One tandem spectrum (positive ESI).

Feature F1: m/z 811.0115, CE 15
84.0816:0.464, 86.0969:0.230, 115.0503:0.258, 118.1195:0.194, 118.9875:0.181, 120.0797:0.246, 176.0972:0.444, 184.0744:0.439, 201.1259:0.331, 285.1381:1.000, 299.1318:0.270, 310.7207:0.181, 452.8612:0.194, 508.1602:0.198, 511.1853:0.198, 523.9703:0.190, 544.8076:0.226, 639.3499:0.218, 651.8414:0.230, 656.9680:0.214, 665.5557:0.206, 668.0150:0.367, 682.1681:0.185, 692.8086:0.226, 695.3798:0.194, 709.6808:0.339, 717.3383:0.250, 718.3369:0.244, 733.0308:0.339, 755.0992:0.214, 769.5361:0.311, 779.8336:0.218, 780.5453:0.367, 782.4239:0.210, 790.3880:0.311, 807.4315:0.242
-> Not annotated. The spectrum may be mixed. tR 435 s.

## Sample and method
Mass spectrometer: Waters SYNAPT G2-S
